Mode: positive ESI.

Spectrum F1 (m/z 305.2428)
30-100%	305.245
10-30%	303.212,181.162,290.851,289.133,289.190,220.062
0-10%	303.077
Composition C18H34NaO2+; not identified further. Another ion of the same compound would help confirm this. Observed at 8.0 min.

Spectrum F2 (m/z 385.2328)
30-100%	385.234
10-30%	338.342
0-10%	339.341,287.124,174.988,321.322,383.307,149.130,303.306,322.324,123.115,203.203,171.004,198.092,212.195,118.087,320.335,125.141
Composition C22H34NaO4+; not identified further. Another ion of the same compound would help confirm this. Observed at 8.2 min.

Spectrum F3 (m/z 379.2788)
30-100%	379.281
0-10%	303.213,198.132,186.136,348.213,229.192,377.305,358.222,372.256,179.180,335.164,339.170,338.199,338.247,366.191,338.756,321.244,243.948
Composition C21H40NaO4+; not identified further. Another ion of the same compound would help confirm this. Observed at 7.5 min.

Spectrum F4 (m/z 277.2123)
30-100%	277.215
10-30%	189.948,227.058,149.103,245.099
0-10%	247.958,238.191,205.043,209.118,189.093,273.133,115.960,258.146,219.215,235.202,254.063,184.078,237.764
Composition C16H30NaO2+; not identified further. Another ion of the same compound would help confirm this. Observed at 7.4 min.

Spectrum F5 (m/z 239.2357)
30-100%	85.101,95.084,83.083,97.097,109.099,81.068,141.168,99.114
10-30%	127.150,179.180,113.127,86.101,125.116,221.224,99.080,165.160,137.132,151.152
Composition C16H31O+; not identified further. Some main peaks are unassigned, so the spectrum may be mixed. Observed at 7.9 min.

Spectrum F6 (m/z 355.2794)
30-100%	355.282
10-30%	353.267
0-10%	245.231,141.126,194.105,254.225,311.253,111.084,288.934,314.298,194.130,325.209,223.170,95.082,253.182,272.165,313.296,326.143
Tentative composition C21H39O4+. This scan alone may not settle the call. Observed at 7.2 min.

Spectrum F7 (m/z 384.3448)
30-100%	338.342 [C22H44NO+ (loss of CH2O2)]
10-30%	339.345,321.314 [C22H41O+ (loss of CH5NO2)]
0-10%	303.303 [C22H39+ (loss of CH7NO3)],156.135,109.101 [C8H13+],97.098,100.073,184.169 [C11H22NO+],111.118 [C8H15+],340.347,177.161,339.390,121.100,247.241,135.114,136.120,322.314
Tentative composition C23H46NO3+. Confidence 0.81. Observed at 8.0 min.

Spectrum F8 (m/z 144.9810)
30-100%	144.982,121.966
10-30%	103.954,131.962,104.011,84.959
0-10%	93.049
Likely inorganic or metal-containing ion. Confidence 0.80. Observed at 7.2 min.

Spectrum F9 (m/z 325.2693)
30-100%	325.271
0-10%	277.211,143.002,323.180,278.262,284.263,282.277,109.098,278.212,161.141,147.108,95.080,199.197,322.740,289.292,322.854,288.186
Composition C18H38NaO3+; not identified further. Another ion of the same compound would help confirm this. Observed at 7.6 min.

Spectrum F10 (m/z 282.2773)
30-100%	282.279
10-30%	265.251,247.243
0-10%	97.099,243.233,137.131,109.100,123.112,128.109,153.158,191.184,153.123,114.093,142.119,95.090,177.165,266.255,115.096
Likely the lipid FA 18:1 amide (C18H35NO, [M+H]+). Observed at 7.4 min.

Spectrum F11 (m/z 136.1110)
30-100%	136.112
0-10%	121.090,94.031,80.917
Tentative composition C9H14N+. Confidence 0.54. Observed at 7.9 min.

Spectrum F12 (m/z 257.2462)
30-100%	257.247 [C16H33O2+ (precursor)]
10-30%	89.059,103.074 [C5H11O2+ (loss of C11H22)]
0-10%	101.058 [C5H9O2+ (loss of C11H24)],121.100 [C9H13+ (loss of C7H20O2)],131.108 [C7H15O2+ (loss of C9H18)],149.135,145.149,107.086 [C8H11+ (loss of C8H22O2)],195.209 [C14H27+ (loss of C2H6O2)],191.179 [C14H23+ (loss of C2H10O2)],187.168 [C11H23O2+ (loss of C5H10)],153.129,83.085 [C6H11+ (loss of C10H22O2)],97.100 [C7H13+ (loss of C9H20O2)],125.098,145.125,132.103
Tentative composition C16H33O2+. Confidence 0.86. Observed at 7.9 min.
Possible structures for C16H32O2 [M+H]+ (probability): Methyl pentadecanoate, CCCCCCCCCCCCCCC(=O)OC, p=0.25 | not listed, p=0.75

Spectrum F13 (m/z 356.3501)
30-100%	338.343 [C22H44NO+ (loss of H2O)],339.346
10-30%	354.276
0-10%	135.115 [C10H15+],321.313 [C22H41O+ (loss of H2O + NH3)],95.087 [C7H11+],109.100 [C8H13+],156.143,125.131 [C9H17+],121.099,97.068,111.116 [C8H15+],137.139,97.104,149.009,167.141,279.157,304.316
Likely formula C22H45NO2 ([M+H]+, ion C22H46NO2+). Confidence 0.81. Observed at 7.3 min.

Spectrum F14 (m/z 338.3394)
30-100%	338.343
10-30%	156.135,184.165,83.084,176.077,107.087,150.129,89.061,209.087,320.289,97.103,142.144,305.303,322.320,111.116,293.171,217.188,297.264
Tentative composition C22H44NO+. This scan alone may not settle the call. Some main peaks are unassigned, so the spectrum may be mixed. Observed at 7.3 min.

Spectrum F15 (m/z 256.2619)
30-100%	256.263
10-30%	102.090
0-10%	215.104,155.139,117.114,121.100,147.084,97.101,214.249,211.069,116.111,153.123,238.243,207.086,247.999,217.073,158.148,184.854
Composition C16H34NO+; not identified further. This scan alone may not settle the call. Observed at 7.3 min.

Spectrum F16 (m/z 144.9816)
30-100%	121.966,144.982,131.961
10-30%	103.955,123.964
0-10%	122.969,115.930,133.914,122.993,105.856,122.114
Likely inorganic or metal-containing ion. Confidence 0.80. Observed at 8.0 min.

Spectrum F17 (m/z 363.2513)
30-100%	149.023 [C8H5O3+],247.131 [C15H19O3+ (loss of C7H16O)],99.115 [C7H15+],363.247
10-30%	226.951,167.034 [C8H7O4+ (loss of C14H28)],150.026,158.962,248.138
0-10%	151.026,148.873,148.014,230.051,168.039,90.974,265.145 [C15H21O4+ (loss of C7H14)],100.120,316.237
[M+H]+ of C22H34O4; a weak lead is Diheptyl phthalate, CCCCCCCOC(=O)c1ccccc1C(=O)OCCCCCCC or something close to it. Likely class: Benzene and substituted derivatives. Confidence 0.62. Observed at 8.2 min.
Possible structures for C22H34O4 [M+H]+ (probability): Diisoheptyl phthalate, CC(C)CCCCOC(=O)c1ccccc1C(=O)OCCCCC(C)C, p=0.24 | Diheptyl phthalate, CCCCCCCOC(=O)c1ccccc1C(=O)OCCCCCCC, p=0.13 | bis(4-methylhexyl) benzene-1,2-dicarboxylate, CCC(C)CCCOC(=O)c1ccccc1C(=O)OCCCC(C)CC, p=0.08 | bis(4,4-dimethylpentyl) benzene-1,2-dicarboxylate, CC(C)(C)CCCOC(=O)c1ccccc1C(=O)OCCCC(C)(C)C, p=0.06 | bis(2,4-dimethylpentan-3-yl) benzene-1,2-dicarboxylate, CC(C)C(OC(=O)c1ccccc1C(=O)OC(C(C)C)C(C)C)C(C)C, p=0.04 | not listed, p=0.45

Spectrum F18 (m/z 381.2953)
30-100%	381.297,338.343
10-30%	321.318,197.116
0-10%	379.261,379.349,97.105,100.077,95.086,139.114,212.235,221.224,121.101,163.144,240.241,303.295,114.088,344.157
Tentative composition C21H42NaO4+. Another ion of the same compound would help confirm this. Observed at 8.0 min.

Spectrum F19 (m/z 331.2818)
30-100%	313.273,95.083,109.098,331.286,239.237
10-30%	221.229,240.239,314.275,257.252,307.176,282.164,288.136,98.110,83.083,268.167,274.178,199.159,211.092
Tentative composition C19H39O4+. Some main peaks are unassigned, so the spectrum may be mixed. Observed at 7.3 min.

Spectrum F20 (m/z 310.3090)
30-100%	310.311 [C20H40NO+ (precursor)]
10-30%	170.153 [C10H20NO+ (loss of C10H20)],293.281 [C20H37O+ (loss of NH3)],163.149 [C12H19+ (loss of C8H21NO)],123.114,97.099 [C7H13+],95.086 [C7H11+],81.067,275.271 [C20H35+ (loss of H2O + NH3)],149.133 [C11H17+ (loss of C9H23NO)],125.096 [C8H13O+ (loss of C12H27N)]
0-10%	226.217 [C14H28NO+ (loss of C6H12)],121.100 [C9H13+ (loss of C11H27NO)],276.269 [C19H34N+ (loss of CH6O)],191.175,111.079 [C7H11O+ (loss of C13H29N)],271.260,251.269
Likely the lipid FA 20:1 amide (C20H39NO, [M+H]+). Confidence 0.75. Observed at 8.2 min.

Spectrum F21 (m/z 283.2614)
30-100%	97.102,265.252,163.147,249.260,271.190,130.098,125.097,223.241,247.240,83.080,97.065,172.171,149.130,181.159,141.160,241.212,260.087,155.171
Tentative composition C18H35O2+. Some main peaks are unassigned, so the spectrum may be mixed. Observed at 8.0 min.

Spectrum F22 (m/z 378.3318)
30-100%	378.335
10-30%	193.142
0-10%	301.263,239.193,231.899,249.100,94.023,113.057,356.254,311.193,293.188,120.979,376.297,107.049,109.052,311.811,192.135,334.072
Tentative composition C22H45NNaO2+. Another ion of the same compound would help confirm this. Observed at 7.4 min.

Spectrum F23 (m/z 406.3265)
30-100%	406.330 [C25H44NO3+ (precursor)]
10-30%	360.322 [C24H42NO+ (loss of CH2O2)]
0-10%	361.328,250.177 [C15H24NO2+ (loss of C10H20O)],362.344 [C24H44NO+ (loss of CO2)],339.280,136.072,339.242,169.156,165.017,267.011,379.676,339.308,266.176 [C15H24NO3+ (loss of C10H20)],340.226,360.807,304.156,356.258
Tentative composition C25H44NO3+. This scan alone may not settle the call. Confidence 0.78. Observed at 8.0 min.
Possible structures for C25H43NO3 [M+H]+ (probability): 2-amino-3-(4-hexadecoxyphenyl)propanoic acid, CCCCCCCCCCCCCCCCOc1ccc(CC(N)C(=O)O)cc1, p=0.11 | 2-(hexadecylamino)-3-(4-hydroxyphenyl)propanoic acid, CCCCCCCCCCCCCCCCNC(Cc1ccc(O)cc1)C(=O)O, p=0.07 | not listed, p=0.82

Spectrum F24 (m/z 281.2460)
30-100%	97.100 [C7H13+ (loss of C11H20O2)],263.237 [C18H31O+ (loss of H2O)],95.085 [C7H11+ (loss of C11H22O2)],211.166,111.116 [C8H15+ (loss of C10H18O2)],245.228 [C18H29+ (loss of 2 H2O)],147.115 [C11H15+ (loss of C7H18O2)],107.086 [C8H11+ (loss of C10H22O2)],97.066 [C6H9O+ (loss of C12H24O)],153.160,125.131 [C9H17+ (loss of C9H16O2)],246.226,109.100 [C8H13+ (loss of C10H20O2)],125.096 [C8H13O+ (loss of C10H20O)]
10-30%	222.226,155.107 [C9H15O2+ (loss of C9H18)],93.071 [C7H9+ (loss of C11H24O2)],98.074
Likely the lipid FA 18:2 (C18H32O2, [M+H]+). Confidence 0.81. Observed at 7.5 min.

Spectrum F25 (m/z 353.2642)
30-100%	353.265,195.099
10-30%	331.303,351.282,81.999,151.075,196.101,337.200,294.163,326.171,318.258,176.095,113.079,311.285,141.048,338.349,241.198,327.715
Tentative composition C19H38NaO4+. Another ion of the same compound would help confirm this. Some main peaks are unassigned, so the spectrum may be mixed. Observed at 7.3 min.

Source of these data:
Organism: Homo sapiens
Instrument: maXis
Time: 4 months after first collection (Time2)
Material: hand skin swab
Extract: ethanol-water (1:1)
Method: maXis Impact, ESI positive
Title: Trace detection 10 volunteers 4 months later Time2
